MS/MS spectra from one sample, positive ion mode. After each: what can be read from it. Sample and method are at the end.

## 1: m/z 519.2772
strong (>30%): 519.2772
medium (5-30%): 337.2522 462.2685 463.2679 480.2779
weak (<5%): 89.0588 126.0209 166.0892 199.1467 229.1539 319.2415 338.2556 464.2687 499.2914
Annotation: Tentative composition C25H43O11+. This scan alone may not settle the call. tR 227 s.

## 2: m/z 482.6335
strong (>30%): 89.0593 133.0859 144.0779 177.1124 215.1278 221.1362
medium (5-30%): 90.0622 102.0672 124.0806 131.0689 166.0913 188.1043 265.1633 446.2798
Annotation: Small ions: 133.0859 C6H13O3+, 89.0593 C4H9O2+. Commonly read as 133.0859 (polyethylene glycol unit), 89.0593 (polyethylene glycol unit), though other structures fit. tR 226 s.

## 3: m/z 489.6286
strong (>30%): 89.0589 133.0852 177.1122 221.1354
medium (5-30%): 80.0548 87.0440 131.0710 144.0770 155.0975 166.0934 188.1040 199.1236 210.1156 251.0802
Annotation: Small ions: 89.0589 C4H9O2+, 87.0440 C4H7O2+. Commonly read as 89.0589 (polyethylene glycol unit), though other structures fit. tR 226 s.

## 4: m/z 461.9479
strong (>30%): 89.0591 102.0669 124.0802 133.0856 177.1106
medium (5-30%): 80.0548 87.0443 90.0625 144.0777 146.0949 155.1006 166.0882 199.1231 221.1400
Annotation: Small ions: 89.0591 C4H9O2+, 87.0443 C4H7O2+. Commonly read as 89.0591 (polyethylene glycol unit), though other structures fit. tR 224 s.

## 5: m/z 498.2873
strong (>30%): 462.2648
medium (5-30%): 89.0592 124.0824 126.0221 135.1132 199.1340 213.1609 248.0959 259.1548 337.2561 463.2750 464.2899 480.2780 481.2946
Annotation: Tentatively Taurocholic acid, CC(CCC(=O)NCCS(=O)(=O)O)C1CCC2C3C(O)CC4CC(O)CCC4(C)C3CC(O)C12C or a related isomer (C26H45NO7S, [M+H-H2O]+). Likely class: Steroids and steroid derivatives. tR 231 s.
Peak assignments: m/z 480.2780 C26H42NO5S+ (loss of H2O); m/z 463.2750 C26H41NO4S+•; m/z 462.2648 C26H40NO4S+ (loss of 2 H2O); m/z 259.1548 C13H23O5+; m/z 199.1340 C14H17N+•; m/z 126.0221 C2H8NO3S+
Chance of each structure: 0.12 Taurocholic acid, CC(CCC(=O)NCCS(=O)(=O)O)C1CCC2C3C(O)CC4CC(O)CCC4(C)C3CC(O)C12C as [M+H-H2O]+; 0.03 CC(CCC(=O)NCCS(=O)(=O)O)C1CCC2C3=CCC4CC(O)CCC4(C)C3CC(O)C21C as [M+H]+ (in silico); 0.85 none of these

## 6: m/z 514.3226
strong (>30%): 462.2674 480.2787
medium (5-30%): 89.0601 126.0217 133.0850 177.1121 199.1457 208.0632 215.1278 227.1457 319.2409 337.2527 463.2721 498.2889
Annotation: Tentative composition C23H48NO11+. This scan alone may not settle the call. tR 229 s.
Peak assignments: m/z 498.2889 C22H44NO11+ (loss of CH4); m/z 480.2787 C22H42NO10+ (loss of CH6O); m/z 462.2674 C22H40NO9+ (loss of CH8O2); m/z 215.1278 C11H19O4+; m/z 133.0850 C6H13O3+; m/z 89.0601 C4H9O2+

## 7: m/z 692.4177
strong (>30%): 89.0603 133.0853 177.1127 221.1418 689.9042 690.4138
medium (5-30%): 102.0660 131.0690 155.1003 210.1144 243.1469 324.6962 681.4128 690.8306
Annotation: Tentative composition C34H62NO13+. This scan alone may not settle the call. tR 224 s.

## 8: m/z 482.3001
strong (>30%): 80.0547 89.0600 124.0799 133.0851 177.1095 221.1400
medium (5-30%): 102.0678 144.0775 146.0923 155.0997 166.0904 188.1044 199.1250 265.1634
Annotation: Small ions: 89.0600 C4H9O2+. Commonly read as 89.0600 (polyethylene glycol unit), though other structures fit. tR 225 s.

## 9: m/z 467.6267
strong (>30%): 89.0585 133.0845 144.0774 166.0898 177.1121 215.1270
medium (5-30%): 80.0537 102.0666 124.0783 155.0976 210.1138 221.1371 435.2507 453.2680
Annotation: Small ions: 89.0585 C4H9O2+. Commonly read as 89.0585 (polyethylene glycol unit), though other structures fit. tR 225 s.

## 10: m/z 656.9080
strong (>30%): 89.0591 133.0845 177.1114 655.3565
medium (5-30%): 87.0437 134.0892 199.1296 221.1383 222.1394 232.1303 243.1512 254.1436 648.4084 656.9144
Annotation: Small ions: 89.0591 C4H9O2+, 87.0437 C4H7O2+. Commonly read as 89.0591 (polyethylene glycol unit), though other structures fit. tR 221 s.

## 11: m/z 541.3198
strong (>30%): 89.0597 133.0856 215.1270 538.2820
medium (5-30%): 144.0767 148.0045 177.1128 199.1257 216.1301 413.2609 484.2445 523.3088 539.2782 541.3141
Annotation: Likely formula C25H48O12 ([M+H]+, ion C25H49O12+). This scan alone may not settle the call. tR 230 s.
Peak assignments: m/z 541.3141 precursor; m/z 523.3088 C25H47O11+ (loss of H2O); m/z 215.1270 C11H19O4+; m/z 133.0856 C6H13O3+; m/z 89.0597 C4H9O2+
Chance of each structure for C25H48O12 [M+H]+: 0.15 O=C(O)CCCCCCCC(=O)OCCOCCOCCOCCOCCOCCOCCOCCO (in silico); 0.85 none of these

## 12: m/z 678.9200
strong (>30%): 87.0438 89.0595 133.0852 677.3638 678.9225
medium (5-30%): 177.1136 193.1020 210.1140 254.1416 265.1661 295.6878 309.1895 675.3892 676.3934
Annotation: Small ions: 89.0595 C4H9O2+, 87.0438 C4H7O2+. Commonly read as 89.0595 (polyethylene glycol unit), though other structures fit. tR 223 s.

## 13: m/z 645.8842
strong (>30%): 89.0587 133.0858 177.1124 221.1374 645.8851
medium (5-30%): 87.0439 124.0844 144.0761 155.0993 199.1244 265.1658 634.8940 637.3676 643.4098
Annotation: Small ions: 144.0761 C5H10N3O2+, 133.0858 C6H13O3+, 89.0587 C4H9O2+, 87.0439 C4H7O2+. Commonly read as 133.0858 (polyethylene glycol unit), 89.0587 (polyethylene glycol unit), though other structures fit. tR 221 s.

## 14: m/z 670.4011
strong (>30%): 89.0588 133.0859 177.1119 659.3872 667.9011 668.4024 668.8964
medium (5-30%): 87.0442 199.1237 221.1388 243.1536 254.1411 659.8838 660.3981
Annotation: Tentative composition C31H60NO14+. This scan alone may not settle the call. tR 222 s.

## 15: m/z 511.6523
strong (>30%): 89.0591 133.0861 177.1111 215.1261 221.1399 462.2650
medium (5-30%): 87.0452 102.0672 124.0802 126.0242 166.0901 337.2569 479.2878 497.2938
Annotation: Small ions: 133.0861 C6H13O3+, 89.0591 C4H9O2+. Commonly read as 133.0861 (polyethylene glycol unit), 89.0591 (polyethylene glycol unit), though other structures fit. tR 229 s.

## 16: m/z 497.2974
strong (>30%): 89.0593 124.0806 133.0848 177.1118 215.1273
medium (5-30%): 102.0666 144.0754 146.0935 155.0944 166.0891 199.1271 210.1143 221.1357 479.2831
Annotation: Small ions: 144.0754 C5H10N3O2+, 89.0593 C4H9O2+. Commonly read as 89.0593 (polyethylene glycol unit), though other structures fit. tR 226 s.

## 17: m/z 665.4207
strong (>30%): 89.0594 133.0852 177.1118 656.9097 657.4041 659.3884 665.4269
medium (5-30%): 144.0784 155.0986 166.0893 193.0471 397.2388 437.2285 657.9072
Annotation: Small ions: 89.0594 C4H9O2+. Commonly read as 89.0594 (polyethylene glycol unit), though other structures fit. tR 221 s.

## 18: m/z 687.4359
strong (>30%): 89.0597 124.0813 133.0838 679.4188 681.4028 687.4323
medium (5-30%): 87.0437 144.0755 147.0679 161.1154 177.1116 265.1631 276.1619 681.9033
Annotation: Small ions: 144.0755 C5H10N3O2+, 89.0597 C4H9O2+, 87.0437 C4H7O2+. Commonly read as 89.0597 (polyethylene glycol unit), though other structures fit. tR 223 s.

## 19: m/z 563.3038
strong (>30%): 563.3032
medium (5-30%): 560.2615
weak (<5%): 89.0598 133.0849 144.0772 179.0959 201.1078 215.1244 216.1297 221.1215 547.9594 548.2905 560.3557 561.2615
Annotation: Tentative composition C27H47O12+. This scan alone may not settle the call. tR 230 s.

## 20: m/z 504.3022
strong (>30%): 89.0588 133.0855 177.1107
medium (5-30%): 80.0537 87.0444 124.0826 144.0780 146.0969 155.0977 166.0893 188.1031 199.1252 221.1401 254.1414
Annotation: Ion formula C21H46NO12+; adduct and structure open. This scan alone may not settle the call. tR 227 s.
Peak assignments: m/z 221.1401 C13H19NO2+•; m/z 146.0969 C10H12N+; m/z 133.0855 C6H13O3+; m/z 89.0588 C4H9O2+; m/z 87.0444 C4H7O2+

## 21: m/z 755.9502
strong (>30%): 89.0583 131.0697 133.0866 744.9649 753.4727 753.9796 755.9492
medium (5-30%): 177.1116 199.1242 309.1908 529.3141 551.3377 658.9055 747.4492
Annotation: Unassigned. tR 227 s.

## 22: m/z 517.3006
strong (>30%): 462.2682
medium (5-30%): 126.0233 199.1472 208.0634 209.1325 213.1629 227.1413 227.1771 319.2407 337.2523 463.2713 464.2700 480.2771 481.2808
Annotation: Mass differences fit 2 H2O to 481.2808. tR 231 s.

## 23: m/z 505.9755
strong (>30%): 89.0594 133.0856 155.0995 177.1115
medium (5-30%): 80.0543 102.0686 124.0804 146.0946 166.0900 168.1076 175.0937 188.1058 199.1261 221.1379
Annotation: Small ions: 133.0856 C6H13O3+, 89.0594 C4H9O2+. Commonly read as 133.0856 (polyethylene glycol unit), 89.0594 (polyethylene glycol unit), though other structures fit. tR 228 s.

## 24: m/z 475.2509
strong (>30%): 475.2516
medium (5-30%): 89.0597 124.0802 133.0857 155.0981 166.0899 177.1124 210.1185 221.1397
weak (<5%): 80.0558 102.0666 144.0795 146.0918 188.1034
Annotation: Likely formula C21H40O10 ([M+Na]+, ion C21H40NaO10+). Another ion of the same compound would help confirm this. tR 224 s.
Peak assignments: m/z 475.2516 precursor; m/z 133.0857 C6H13O3+; m/z 89.0597 C4H9O2+

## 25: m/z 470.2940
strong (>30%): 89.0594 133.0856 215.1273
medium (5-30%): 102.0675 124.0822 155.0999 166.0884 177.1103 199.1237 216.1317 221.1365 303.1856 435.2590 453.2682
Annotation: Likely formula C21H40O10 ([M+NH4]+, ion C21H44NO10+). tR 225 s.
Peak assignments: m/z 453.2682 C21H41O10+ (loss of NH3); m/z 435.2590 C21H39O9+ (loss of H2O + NH3); m/z 221.1365 C10H21O5+; m/z 215.1273 C11H19O4+; m/z 133.0856 C6H13O3+; m/z 89.0594 C4H9O2+
Chance of each structure for C21H40O10 [M+NH4]+: 0.17 O=C(O)CCCCCCCC(=O)OCCOCCOCCOCCOCCOCCO (in silico); 0.83 none of these

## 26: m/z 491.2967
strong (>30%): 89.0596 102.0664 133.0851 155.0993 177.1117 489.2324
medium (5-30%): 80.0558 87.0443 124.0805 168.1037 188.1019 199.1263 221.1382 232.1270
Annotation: Tentative composition C28H43O7+. This scan alone may not settle the call. tR 227 s.
Peak assignments: m/z 87.0443 C4H7O2+

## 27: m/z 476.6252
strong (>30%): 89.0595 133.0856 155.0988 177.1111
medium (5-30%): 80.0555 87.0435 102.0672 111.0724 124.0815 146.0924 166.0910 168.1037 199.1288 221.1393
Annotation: Small ions: 133.0856 C6H13O3+, 89.0595 C4H9O2+, 87.0435 C4H7O2+. Commonly read as 133.0856 (polyethylene glycol unit), 89.0595 (polyethylene glycol unit), though other structures fit. tR 225 s.

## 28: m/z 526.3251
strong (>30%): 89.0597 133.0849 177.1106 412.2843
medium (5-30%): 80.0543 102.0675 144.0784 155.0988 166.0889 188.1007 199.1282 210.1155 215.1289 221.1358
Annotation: Small ions: 89.0597 C4H9O2+. Commonly read as 89.0597 (polyethylene glycol unit), though other structures fit. tR 230 s.

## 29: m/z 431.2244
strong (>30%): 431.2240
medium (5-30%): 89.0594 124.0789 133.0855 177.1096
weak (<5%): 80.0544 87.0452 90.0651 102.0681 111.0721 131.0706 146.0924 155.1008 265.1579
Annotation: Ion formula C19H36NaO9+; adduct and structure open. Another ion of the same compound would help confirm this. tR 221 s.

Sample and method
Organism: Homo sapiens
Acquired on: maXis
Study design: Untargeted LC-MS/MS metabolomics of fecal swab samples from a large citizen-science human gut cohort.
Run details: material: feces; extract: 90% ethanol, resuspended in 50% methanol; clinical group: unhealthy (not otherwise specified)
Data set: AmericanGut3K dataset
Tags: Fecal
